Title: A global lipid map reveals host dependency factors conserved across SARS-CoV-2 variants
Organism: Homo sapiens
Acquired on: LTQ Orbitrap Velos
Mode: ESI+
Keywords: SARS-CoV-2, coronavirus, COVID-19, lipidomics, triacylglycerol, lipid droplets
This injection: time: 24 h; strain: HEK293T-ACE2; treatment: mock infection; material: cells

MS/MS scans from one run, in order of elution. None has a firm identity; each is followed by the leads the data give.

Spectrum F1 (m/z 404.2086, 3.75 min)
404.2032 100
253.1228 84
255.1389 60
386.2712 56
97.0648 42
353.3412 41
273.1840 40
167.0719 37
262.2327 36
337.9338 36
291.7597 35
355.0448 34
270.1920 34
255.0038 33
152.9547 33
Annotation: Best ion formula, uncertain: C22H30NO6+. Another ion of the same compound would help confirm this.

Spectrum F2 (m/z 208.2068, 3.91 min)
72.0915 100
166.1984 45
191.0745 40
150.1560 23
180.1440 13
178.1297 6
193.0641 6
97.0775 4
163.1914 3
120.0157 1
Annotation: Best ion formula, uncertain: C14H26N+. Some main peaks are unassigned, so the spectrum may be mixed.

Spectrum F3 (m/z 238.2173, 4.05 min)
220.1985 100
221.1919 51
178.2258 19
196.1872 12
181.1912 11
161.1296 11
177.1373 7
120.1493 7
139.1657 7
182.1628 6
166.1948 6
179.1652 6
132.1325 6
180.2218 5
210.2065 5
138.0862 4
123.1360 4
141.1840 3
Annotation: Best ion formula, uncertain: C15H28NO+. Some main peaks are unassigned, so the spectrum may be mixed.

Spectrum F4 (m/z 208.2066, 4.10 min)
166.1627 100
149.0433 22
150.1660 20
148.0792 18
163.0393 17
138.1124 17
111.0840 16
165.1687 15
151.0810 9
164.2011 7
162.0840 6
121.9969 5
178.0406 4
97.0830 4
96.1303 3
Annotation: Best ion formula, uncertain: C14H26N+. Some main peaks are unassigned, so the spectrum may be mixed.

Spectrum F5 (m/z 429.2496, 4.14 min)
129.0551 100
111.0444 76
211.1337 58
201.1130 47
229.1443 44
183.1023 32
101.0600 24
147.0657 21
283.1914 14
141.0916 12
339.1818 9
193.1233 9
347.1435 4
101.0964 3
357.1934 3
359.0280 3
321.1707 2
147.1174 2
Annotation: Likely formula C22H36O8 ([M+H]+, ion C22H37O8+).
Annotated peaks: 339.1818 C18H27O6+; 283.1914 C16H27O4+; 229.1443 C12H21O4+; 211.1337 C12H19O3+; 201.1130 C10H17O4+; 193.1233 C12H17O2+; 183.1023 C10H15O3+; 147.0657 C6H11O4+; 141.0916 C8H13O2+; 129.0551 C6H9O3+; 111.0444 C6H7O2+; 101.0600 C5H9O2+
Candidates for C22H36O8 [M+H]+, with the chance of each: O=C1CCCCC(=O)OCCCCOC(=O)CCCCC(=O)OCCCCCCO1 (in silico): 7%; O=C1CCCCCCC(=O)OCCCCOC(=O)CCCCC(=O)OCCCCO1 (in silico): 5%; other: 88%

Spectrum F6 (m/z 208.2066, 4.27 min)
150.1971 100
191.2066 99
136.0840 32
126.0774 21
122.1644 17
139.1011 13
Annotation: Best ion formula, uncertain: C14H26N+. Some main peaks are unassigned, so the spectrum may be mixed.

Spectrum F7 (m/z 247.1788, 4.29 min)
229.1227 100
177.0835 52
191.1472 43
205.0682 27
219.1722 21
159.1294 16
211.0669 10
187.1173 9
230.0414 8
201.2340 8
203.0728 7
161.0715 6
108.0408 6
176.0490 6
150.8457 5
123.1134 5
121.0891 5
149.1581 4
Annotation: Best ion formula, uncertain: C13H24N2NaO+. Another ion of the same compound would help confirm this. Some main peaks are unassigned, so the spectrum may be mixed.

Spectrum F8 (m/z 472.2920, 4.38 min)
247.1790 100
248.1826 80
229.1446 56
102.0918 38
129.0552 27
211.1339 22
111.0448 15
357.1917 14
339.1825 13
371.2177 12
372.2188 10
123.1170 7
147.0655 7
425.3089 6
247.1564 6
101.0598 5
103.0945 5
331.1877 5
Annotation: Best ion formula, uncertain: C24H42NO8+.
Annotated peaks: 372.2188 C22H30NO4+; 357.1917 C18H29O7+; 339.1825 C18H27O6+; 229.1446 C12H21O4+; 211.1339 C12H19O3+; 147.0655 C6H11O4+; 129.0552 C6H9O3+; 123.1170 C9H15+; 111.0448 C6H7O2+; 101.0598 C5H9O2+

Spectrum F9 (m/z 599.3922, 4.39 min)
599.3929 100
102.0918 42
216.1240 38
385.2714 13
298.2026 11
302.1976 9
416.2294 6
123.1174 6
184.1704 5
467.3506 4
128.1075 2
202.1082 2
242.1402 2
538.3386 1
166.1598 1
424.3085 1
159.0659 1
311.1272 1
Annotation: Tentative formulas, best first: C31H55N2O9+ (98% of fragment height). Assuming C31H55N2O9+: fragments: 467.3506 C26H47N2O5+, 416.2294 C20H34NO8+, 385.2714 C20H37N2O5+, 302.1976 C15H28NO5+, 298.2026 C16H28NO4+, 242.1402 C12H20NO4+, 216.1240 C10H18NO4+, 202.1082 C9H16NO4+, 184.1704 C11H22NO+, 128.1075 C7H14NO+, 123.1174 C9H15+, 102.0918 C5H12NO+.

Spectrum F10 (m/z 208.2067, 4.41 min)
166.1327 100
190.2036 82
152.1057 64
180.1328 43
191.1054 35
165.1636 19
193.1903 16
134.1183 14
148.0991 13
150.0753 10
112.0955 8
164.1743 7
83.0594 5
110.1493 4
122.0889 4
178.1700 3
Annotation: Best ion formula, uncertain: C14H26N+. Some main peaks are unassigned, so the spectrum may be mixed.

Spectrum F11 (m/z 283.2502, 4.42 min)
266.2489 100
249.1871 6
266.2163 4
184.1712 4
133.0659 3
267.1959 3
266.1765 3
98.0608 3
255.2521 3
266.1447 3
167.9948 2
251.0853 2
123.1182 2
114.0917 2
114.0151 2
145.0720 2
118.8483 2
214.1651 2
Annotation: Tentative formulas, best first: C15H31N4O+ (40% of fragment height).

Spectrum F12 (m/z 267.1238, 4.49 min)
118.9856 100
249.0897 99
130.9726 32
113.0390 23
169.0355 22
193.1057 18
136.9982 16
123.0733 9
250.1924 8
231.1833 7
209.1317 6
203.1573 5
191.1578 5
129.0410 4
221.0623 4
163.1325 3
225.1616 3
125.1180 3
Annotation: Composition C14H19O5+; not identified further. A better scan would help confirm this. Some main peaks are unassigned, so the spectrum may be mixed.

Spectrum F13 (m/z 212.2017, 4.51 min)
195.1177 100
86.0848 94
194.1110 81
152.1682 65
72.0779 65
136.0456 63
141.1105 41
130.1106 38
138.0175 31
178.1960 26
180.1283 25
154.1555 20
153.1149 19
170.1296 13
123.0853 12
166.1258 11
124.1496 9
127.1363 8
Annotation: Best ion formula, uncertain: C13H26NO+. Some main peaks are unassigned, so the spectrum may be mixed.

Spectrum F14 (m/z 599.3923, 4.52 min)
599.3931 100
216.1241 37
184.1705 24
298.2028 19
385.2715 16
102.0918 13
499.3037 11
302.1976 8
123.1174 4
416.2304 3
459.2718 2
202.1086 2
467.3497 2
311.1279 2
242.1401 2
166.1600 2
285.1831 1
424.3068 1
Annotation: Tentative formulas, best first: C31H55N2O9+ (100% of fragment height). Assuming C31H55N2O9+: fragments: 499.3037 C25H43N2O8+, 467.3497 C26H47N2O5+, 459.2718 C22H39N2O8+, 416.2304 C20H34NO8+, 385.2715 C20H37N2O5+, 311.1279 C19H19O4+, 302.1976 C15H28NO5+, 298.2028 C16H28NO4+, 242.1401 C12H20NO4+, 216.1241 C10H18NO4+, 202.1086 C9H16NO4+, 184.1705 C11H22NO+, 166.1600 C11H20N+, 123.1174 C9H15+, 102.0918 C5H12NO+.

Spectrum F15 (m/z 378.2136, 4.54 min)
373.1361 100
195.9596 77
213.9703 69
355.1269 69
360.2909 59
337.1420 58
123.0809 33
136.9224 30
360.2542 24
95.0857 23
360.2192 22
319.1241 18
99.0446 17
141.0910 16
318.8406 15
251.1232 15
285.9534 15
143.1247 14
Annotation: Low-mass fragments fit 123.0809 C8H11O+, 99.0446 C5H7O2+, 95.0857 C7H11+.

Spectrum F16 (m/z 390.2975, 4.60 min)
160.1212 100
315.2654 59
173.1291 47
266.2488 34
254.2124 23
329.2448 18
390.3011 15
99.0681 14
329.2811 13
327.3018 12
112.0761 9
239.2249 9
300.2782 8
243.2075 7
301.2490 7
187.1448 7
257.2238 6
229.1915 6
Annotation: Tentative formulas, best first: C19H40N3O5+ (100% of fragment height). Mass differences fit C2H5NO2 to 315.2654. Low-mass fragments fit 173.1291 C8H17N2O2+, 112.0761 C6H10NO+.

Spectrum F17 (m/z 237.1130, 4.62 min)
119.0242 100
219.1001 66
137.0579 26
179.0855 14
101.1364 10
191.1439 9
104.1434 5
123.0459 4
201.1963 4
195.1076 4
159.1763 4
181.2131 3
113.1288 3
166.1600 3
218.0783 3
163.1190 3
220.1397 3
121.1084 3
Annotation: Composition C13H17O4+; not identified further. A better scan would help confirm this. Some main peaks are unassigned, so the spectrum may be mixed.

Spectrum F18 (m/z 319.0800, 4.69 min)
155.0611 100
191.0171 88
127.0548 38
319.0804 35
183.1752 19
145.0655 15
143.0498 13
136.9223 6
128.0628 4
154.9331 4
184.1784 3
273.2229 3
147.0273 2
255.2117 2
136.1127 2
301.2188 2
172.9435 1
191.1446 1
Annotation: Likely formula C20H14O2S ([M+H]+, ion C20H15O2S+).
Annotated peaks: 319.0804 C20H15O2S+ precursor; 191.0171 C10H7O2S+; 145.0655 C10H9O+; 143.0498 C10H7O+; 127.0548 C10H7+
Candidates for C20H14O2S [M+H]+, with the chance of each: 2-naphthalen-2-ylsulfonylnaphthalene, O=S(=O)(c1ccc2ccccc2c1)c1ccc2ccccc2c1: 34%; 2-naphthalen-1-ylsulfonylnaphthalene, O=S(=O)(c1ccc2ccccc2c1)c1cccc2ccccc12: 9%; 1-naphthalen-1-ylsulfonylnaphthalene, O=S(=O)(c1cccc2ccccc12)c1cccc2ccccc12: 4%; other: 53%

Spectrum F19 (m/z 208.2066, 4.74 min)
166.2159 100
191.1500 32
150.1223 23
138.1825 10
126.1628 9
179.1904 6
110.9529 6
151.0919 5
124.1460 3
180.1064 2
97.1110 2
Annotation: Best ion formula, uncertain: C14H26N+. Some main peaks are unassigned, so the spectrum may be mixed.

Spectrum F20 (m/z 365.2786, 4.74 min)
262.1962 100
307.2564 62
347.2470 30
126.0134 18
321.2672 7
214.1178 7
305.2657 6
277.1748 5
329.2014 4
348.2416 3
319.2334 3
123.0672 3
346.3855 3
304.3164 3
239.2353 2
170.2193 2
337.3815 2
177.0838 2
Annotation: Composition C19H38N2NaO3+; not identified further. A better scan would help confirm this. Some main peaks are unassigned, so the spectrum may be mixed.

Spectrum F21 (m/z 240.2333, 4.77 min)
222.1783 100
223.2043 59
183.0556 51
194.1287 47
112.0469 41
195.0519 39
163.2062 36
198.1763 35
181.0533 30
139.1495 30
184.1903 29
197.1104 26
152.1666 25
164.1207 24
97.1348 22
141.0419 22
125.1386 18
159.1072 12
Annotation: Best ion formula, uncertain: C15H30NO+. A better scan would help confirm this. Some main peaks are unassigned, so the spectrum may be mixed.

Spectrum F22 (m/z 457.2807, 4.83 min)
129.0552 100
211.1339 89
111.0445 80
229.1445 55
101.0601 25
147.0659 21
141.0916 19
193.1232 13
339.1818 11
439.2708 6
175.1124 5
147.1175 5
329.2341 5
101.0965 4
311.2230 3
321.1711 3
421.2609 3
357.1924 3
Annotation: Best ion formula, uncertain: C24H41O8+.
Annotated peaks: 439.2708 C24H39O7+; 339.1818 C18H27O6+; 329.2341 C18H33O5+; 229.1445 C12H21O4+; 211.1339 C12H19O3+; 193.1232 C12H17O2+; 175.1124 C12H15O+; 147.1175 C11H15+; 147.0659 C6H11O4+; 141.0916 C8H13O2+; 129.0552 C6H9O3+; 111.0445 C6H7O2+; 101.0965 C6H13O+; 101.0601 C5H9O2+

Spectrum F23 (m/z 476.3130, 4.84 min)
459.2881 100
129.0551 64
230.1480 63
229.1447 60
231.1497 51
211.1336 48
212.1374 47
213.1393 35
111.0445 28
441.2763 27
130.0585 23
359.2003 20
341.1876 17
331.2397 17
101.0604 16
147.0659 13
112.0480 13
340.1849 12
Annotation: Best ion formula, uncertain: C24H44NO8+. The selected precursor is its M+2 isotope peak.

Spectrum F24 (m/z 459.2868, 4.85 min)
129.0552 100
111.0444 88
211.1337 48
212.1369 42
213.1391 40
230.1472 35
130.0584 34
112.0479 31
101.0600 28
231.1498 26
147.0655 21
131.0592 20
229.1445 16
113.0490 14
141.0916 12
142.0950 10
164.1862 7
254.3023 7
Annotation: Low-mass fragments fit 141.0916 C8H13O2+, 129.0552 C6H9O3+, 111.0444 C6H7O2+, 101.0600 C5H9O2+.

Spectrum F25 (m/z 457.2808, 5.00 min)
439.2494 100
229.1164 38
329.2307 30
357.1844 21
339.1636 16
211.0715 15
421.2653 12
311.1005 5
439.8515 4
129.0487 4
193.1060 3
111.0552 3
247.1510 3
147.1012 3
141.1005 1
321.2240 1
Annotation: Best ion formula, uncertain: C24H41O8+. A better scan would help confirm this. Some main peaks are unassigned, so the spectrum may be mixed.
